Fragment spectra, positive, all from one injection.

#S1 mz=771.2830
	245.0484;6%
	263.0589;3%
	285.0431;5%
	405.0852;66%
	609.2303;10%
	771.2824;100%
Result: C37H48NaO16+; most likely C37H48O16 as [M+Na]+. No structure assigned. This scan alone may not settle the call. Elutes at 284 s.
Annotated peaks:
771.2824: C37H48NaO16+ (precursor)
609.2303: C31H38NaO11+
405.0852: C10H22NaO15+
285.0431: C6H14NaO11+

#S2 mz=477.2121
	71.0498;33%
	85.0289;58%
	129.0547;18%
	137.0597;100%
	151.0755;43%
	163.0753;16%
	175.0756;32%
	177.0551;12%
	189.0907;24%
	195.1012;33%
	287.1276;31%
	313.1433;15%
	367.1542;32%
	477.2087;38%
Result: C25H33O9+; most likely C25H32O9 as [M+H]+. No structure assigned. Elutes at 289 s.
Annotated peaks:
477.2087: C25H33O9+ (precursor)
367.1542: C22H23O5+
313.1433: C19H21O4+
287.1276: C17H19O4+
195.1012: C11H15O3+
189.0907: C12H13O2+
177.0551: C10H9O3+
175.0756: C11H11O2+
163.0753: C10H11O2+
151.0755: C9H11O2+
137.0597: C8H9O2+
129.0547: C6H9O3+
85.0289: C4H5O2+
71.0498: C4H7O+

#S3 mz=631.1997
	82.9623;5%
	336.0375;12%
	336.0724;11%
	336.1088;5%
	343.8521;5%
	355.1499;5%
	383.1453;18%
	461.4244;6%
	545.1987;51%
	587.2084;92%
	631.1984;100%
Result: Tentative formulas, best first: C26H35N2O16+ (score 0.10, explains 82%). Neutral losses: C3H2O3 to 545.1987. Elutes at 283 s.

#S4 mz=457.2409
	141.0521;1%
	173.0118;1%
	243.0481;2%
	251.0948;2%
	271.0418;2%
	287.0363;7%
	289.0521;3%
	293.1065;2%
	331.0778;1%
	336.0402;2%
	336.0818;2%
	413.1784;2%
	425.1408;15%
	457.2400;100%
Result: The ion is C21H38NaO9+. This scan alone may not settle the call. Elutes at 287 s.

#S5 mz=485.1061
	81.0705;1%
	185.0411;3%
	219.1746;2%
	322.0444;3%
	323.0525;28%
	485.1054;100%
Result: C22H22NaO11+; most likely C22H22O11 as [M+Na]+. No structure assigned. Elutes at 273 s.
Annotated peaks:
485.1054: C22H22NaO11+ (precursor)
323.0525: C16H12NaO6+
322.0444: C16H11NaO6+•
81.0705: C6H9+
Structure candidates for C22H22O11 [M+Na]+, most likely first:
12% Tectoridin, COc1c(OC2OC(CO)C(O)C(O)C2O)cc2occ(-c3ccc(O)cc3)c(=O)c2c1O
10% Homoplantaginin, COc1c(OC2OC(CO)C(O)C(O)C2O)cc2oc(-c3ccc(O)cc3)cc(=O)c2c1O
5% COc1cc(O)c2c(=O)c(-c3ccc(O)cc3OC3OC(CO)C(O)C(O)C3O)coc2c1
73% not listed

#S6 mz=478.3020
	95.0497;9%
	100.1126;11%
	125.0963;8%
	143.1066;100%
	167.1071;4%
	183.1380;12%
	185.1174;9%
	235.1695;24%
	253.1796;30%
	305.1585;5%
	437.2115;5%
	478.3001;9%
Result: Tentative formulas, best first: C23H44NO9+ (score 0.59, explains 72%). Assuming C23H44NO9+: assigned ions: 253.1796 C15H25O3+, 235.1695 C15H23O2+, 185.1174 C10H17O3+, 183.1380 C11H19O2+, 167.1071 C10H15O2+, 143.1066 C8H15O2+, 125.0963 C8H13O+, 95.0497 C6H7O+. Elutes at 279 s.

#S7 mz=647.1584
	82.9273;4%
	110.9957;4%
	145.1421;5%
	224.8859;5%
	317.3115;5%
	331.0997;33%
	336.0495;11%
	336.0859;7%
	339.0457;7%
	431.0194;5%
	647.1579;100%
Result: Likely COc1cc(-c2oc3cc(O)cc(O)c3c(=O)c2OCC2OC(OC3OC(C)C(O)C(O)C3O)C(O)C(O)C2O)ccc1O or a close isomer (C28H32O16, [M+Na]+). Class: Flavonoids. Elutes at 278 s.
Annotated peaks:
647.1579: C28H32NaO16+ (precursor)
336.0859: C16H16O8+•
336.0495: C15H12O9+•
331.0997: C12H20NaO9+
Structure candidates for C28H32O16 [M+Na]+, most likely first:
20% COc1cc(-c2oc3cc(O)cc(O)c3c(=O)c2OCC2OC(OC3OC(C)C(O)C(O)C3O)C(O)C(O)C2O)ccc1O
12% isorhamnetin-3-O-rutinoside, COc1cc(-c2oc3cc(O)cc(O)c3c(=O)c2OC2OC(COC3OC(C)C(O)C(O)C3O)C(O)C(O)C2O)ccc1O
7% COc1cc(-c2oc3cc(OC4OC(COC5OC(C)C(O)C(O)C5O)C(O)C(O)C4O)cc(O)c3c(=O)c2O)ccc1O
7% COc1cc(-c2oc3cc(O)cc(O)c3c(=O)c2OC2OC(CO)C(OC3OC(C)C(O)C(O)C3O)C(O)C2O)ccc1O
5% COc1cc(-c2oc3cc(O)cc(O)c3c(=O)c2O)ccc1OC1OC(CO)C(O)C(O)C1OC1OC(C)C(O)C(O)C1O
49% not listed

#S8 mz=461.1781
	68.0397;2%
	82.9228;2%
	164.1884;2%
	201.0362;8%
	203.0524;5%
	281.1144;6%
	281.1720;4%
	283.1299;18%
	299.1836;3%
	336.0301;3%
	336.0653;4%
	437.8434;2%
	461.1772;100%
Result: Tentative composition C22H30NaO9+. Elutes at 285 s.
Annotated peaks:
461.1772: C22H30NaO9+ (precursor)
283.1299: C16H20NaO3+
281.1720: C14H26NaO4+
281.1144: C16H18NaO3+
203.0524: C6H12NaO6+

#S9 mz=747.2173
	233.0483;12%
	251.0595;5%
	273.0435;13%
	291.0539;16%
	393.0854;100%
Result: Tentative formulas, best first: C22H44N4O22P+ (score 0.11, explains 88%). Elutes at 271 s.

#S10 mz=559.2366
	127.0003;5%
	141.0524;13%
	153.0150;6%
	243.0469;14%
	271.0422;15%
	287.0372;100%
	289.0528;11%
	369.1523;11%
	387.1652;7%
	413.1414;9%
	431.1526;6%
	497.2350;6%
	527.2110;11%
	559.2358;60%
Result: Tentative composition C24H40NaO13+. Elutes at 275 s.
Annotated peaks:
559.2358: C24H40NaO13+ (precursor)
527.2110: C23H36NaO12+
497.2350: C23H38NaO10+
431.1526: C17H28NaO11+
413.1414: C17H26NaO10+
369.1523: C16H26NaO8+
289.0528: C9H14NaO9+
287.0372: C9H12NaO9+
271.0422: C9H12NaO8+
243.0469: C8H12NaO7+
141.0524: C5H10NaO3+
127.0003: C3H4NaO4+

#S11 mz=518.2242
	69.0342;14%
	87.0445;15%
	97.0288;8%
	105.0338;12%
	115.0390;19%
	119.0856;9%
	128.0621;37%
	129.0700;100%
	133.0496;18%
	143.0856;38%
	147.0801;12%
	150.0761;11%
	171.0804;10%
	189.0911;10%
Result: Tentative formulas, best first: C23H36NO12+ (score 0.74, explains 100%); C24H40NO7S2+ (score 0.08, explains 100%). If right, neutral C23H32O12, [M+NH4]+. Assuming C23H36NO12+: main product ions: 189.0911 C12H13O2+, 171.0804 C12H11O+, 150.0761 C5H12NO4+, 147.0801 C10H11O+, 143.0856 C11H11+, 133.0496 C5H9O4+, 129.0700 C10H9+, 119.0856 C9H11+, 115.0390 C5H7O3+, 105.0338 C7H5O+, 97.0288 C5H5O2+, 87.0445 C4H7O2+, 69.0342 C4H5O+. Elutes at 280 s.

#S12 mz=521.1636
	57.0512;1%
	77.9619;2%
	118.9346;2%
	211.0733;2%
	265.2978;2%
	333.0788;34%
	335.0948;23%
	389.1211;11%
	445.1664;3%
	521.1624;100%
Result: Tentative composition C23H30NaO12+. Elutes at 273 s.
Annotated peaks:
521.1624: C23H30NaO12+ (precursor)
389.1211: C18H22NaO8+
335.0948: C11H20NaO10+
333.0788: C11H18NaO10+
211.0733: C12H12NaO2+

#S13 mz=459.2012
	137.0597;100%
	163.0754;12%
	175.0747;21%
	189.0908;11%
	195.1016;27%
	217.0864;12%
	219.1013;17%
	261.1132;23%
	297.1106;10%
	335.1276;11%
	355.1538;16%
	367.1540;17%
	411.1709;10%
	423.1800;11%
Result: Tentative composition C25H31O8+. Elutes at 290 s.
Annotated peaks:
423.1800: C25H27O6+
367.1540: C22H23O5+
355.1538: C21H23O5+
261.1132: C15H17O4+
219.1013: C13H15O3+
217.0864: C13H13O3+
195.1016: C11H15O3+
189.0908: C12H13O2+
163.0754: C10H11O2+
137.0597: C8H9O2+

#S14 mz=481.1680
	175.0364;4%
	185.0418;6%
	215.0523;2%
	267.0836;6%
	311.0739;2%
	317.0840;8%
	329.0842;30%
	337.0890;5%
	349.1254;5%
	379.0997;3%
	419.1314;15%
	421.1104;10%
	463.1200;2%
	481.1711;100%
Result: Tentative composition C21H30NaO11+. Elutes at 286 s.
Annotated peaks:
481.1711: C21H30NaO11+ (precursor)
421.1104: C18H22NaO10+
419.1314: C19H24NaO9+
379.0997: C16H20NaO9+
349.1254: C16H22NaO7+
337.0890: C14H18NaO8+
329.0842: C12H18NaO9+
317.0840: C11H18NaO9+
311.0739: C12H16NaO8+
267.0836: C11H16NaO6+
215.0523: C7H12NaO6+
185.0418: C6H10NaO5+
175.0364: C8H8NaO3+

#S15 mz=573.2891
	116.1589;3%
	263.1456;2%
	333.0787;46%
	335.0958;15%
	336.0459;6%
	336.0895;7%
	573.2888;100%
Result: Tentative composition C26H46NaO12+. Elutes at 281 s.
Annotated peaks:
573.2888: C26H46NaO12+ (precursor)
335.0958: C11H20NaO10+
333.0787: C11H18NaO10+

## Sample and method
Species: Helianthus tuberosus
Acquired on: Orbitrap Fusion
Study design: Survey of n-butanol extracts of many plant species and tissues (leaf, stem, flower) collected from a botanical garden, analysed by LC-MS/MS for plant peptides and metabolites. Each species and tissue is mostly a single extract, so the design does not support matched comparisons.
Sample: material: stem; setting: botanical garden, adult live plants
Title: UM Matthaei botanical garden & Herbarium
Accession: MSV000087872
